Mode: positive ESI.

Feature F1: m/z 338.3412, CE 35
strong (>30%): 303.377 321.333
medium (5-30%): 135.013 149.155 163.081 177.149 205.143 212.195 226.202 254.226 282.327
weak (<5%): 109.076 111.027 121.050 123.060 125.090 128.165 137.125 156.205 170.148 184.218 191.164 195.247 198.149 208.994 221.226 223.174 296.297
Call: Ion formula probably C22H44NO+. This scan alone may not settle the call. Some main peaks are unassigned, so the spectrum may be mixed. It comes off at 93.2 min.

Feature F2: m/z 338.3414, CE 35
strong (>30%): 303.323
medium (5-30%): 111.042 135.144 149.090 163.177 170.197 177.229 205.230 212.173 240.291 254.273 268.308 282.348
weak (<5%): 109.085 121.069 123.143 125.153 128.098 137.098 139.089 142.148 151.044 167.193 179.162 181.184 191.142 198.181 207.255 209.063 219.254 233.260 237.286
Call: Ion formula probably C22H44NO+. This scan alone may not settle the call. Some main peaks are unassigned, so the spectrum may be mixed. It comes off at 92.9 min.

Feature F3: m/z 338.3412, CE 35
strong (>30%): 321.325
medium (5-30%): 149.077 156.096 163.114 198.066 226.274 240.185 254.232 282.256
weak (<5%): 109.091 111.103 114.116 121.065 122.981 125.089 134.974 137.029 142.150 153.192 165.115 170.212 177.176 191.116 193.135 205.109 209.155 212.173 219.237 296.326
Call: Ion formula probably C22H44NO+. This scan alone may not settle the call. Some main peaks are unassigned, so the spectrum may be mixed. It comes off at 93.4 min.

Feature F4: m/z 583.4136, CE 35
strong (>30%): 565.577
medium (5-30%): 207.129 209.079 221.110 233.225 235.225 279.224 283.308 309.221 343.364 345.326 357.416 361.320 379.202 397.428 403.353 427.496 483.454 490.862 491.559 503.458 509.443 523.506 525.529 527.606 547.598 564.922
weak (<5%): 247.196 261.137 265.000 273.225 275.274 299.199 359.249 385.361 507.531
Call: Ion formula probably C40H55O3+. Another ion of the same compound would help confirm this. Some main peaks are unassigned, so the spectrum may be mixed. It comes off at 93.9 min.

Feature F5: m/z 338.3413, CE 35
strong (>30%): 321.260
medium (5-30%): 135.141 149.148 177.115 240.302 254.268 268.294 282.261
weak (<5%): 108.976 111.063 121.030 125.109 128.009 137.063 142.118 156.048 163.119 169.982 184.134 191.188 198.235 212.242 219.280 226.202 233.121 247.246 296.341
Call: Ion formula probably C22H44NO+. This scan alone may not settle the call. Some main peaks are unassigned, so the spectrum may be mixed. It comes off at 93.0 min.

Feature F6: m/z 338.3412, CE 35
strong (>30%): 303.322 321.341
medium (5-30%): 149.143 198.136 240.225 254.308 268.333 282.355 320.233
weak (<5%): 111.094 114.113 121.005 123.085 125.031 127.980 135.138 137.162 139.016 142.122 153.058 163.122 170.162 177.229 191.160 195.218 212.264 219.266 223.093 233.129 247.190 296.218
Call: Ion formula probably C22H44NO+. This scan alone may not settle the call. It comes off at 93.3 min.

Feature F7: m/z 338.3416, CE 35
strong (>30%): 303.317 321.316 [C22H41O+ loss of NH3]
medium (5-30%): 149.110 163.107 212.262 226.105 254.278 268.308
weak (<5%): 109.111 111.073 121.053 123.020 128.105 135.041 137.051 142.097 151.027 156.180 170.103 177.219 184.152 191.096 198.227 205.188 219.248 233.182 296.302
Call: Ion formula probably C22H44NO+. Confidence 0.85. It comes off at 93.3 min.

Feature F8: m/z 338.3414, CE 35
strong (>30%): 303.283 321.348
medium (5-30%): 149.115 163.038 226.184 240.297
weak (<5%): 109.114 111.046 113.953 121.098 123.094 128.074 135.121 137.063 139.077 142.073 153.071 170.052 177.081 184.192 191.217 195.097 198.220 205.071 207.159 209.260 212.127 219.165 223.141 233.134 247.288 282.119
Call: Ion formula probably C22H44NO+. This scan alone may not settle the call. Some main peaks are unassigned, so the spectrum may be mixed. It comes off at 93.2 min.

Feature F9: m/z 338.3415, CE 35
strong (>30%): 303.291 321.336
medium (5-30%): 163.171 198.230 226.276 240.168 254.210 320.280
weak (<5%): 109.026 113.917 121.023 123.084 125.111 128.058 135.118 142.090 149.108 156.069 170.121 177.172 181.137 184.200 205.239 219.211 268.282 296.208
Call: Ion formula probably C22H44NO+. This scan alone may not settle the call. Some main peaks are unassigned, so the spectrum may be mixed. It comes off at 93.4 min.

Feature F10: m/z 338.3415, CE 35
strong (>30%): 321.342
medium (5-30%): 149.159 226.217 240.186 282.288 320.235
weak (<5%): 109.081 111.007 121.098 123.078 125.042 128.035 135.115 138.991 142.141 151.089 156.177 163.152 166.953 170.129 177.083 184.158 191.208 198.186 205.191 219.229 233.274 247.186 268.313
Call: Ion formula probably C22H44NO+. This scan alone may not settle the call. Some main peaks are unassigned, so the spectrum may be mixed. It comes off at 93.2 min.

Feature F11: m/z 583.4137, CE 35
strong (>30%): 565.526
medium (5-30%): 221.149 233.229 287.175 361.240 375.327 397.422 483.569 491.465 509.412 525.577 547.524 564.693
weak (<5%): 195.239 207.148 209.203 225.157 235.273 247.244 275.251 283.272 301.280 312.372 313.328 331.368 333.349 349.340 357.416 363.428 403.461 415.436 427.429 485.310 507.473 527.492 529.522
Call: Ion formula probably C40H55O3+. Another ion of the same compound would help confirm this. Some main peaks are unassigned, so the spectrum may be mixed. It comes off at 94.0 min.

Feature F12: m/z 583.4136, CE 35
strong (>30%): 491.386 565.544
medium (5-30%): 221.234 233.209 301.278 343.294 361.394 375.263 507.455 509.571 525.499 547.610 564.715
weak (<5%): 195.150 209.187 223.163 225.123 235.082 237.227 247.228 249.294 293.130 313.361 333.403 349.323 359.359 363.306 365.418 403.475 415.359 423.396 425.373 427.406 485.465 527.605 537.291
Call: Ion formula probably C40H55O3+. Another ion of the same compound would help confirm this. Some main peaks are unassigned, so the spectrum may be mixed. It comes off at 93.9 min.

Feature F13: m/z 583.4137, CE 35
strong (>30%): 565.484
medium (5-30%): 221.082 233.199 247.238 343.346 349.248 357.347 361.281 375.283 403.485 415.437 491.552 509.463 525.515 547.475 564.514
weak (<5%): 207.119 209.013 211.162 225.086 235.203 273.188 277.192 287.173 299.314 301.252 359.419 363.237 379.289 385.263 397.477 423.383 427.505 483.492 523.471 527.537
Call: Ion formula probably C40H55O3+. Another ion of the same compound would help confirm this. Some main peaks are unassigned, so the spectrum may be mixed. It comes off at 94.0 min.

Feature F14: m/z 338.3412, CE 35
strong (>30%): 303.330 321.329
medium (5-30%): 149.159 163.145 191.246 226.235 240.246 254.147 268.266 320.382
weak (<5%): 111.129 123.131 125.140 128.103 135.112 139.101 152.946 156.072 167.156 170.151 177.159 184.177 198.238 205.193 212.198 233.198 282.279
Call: Ion formula probably C22H44NO+. This scan alone may not settle the call. Some main peaks are unassigned, so the spectrum may be mixed. It comes off at 92.9 min.

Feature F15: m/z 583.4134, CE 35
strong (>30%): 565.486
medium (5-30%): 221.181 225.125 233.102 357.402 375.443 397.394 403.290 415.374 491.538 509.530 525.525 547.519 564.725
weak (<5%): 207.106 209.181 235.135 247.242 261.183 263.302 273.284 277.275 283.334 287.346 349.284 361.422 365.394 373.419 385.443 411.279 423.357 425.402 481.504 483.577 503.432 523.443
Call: Ion formula probably C40H55O3+. Another ion of the same compound would help confirm this. Some main peaks are unassigned, so the spectrum may be mixed. It comes off at 94.1 min.

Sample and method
Listed for the study as a whole: Petroselinum crispum, blank sample
Acquired on: LTQ-FT (Thermo Fisher Scientific)
This injection: cultivar: Paramount; organism: Petroselinum crispum; treatment: cultivation shelf grown, 15N labeled; tissue: shoot
Study: LC-MS analysis of parsley
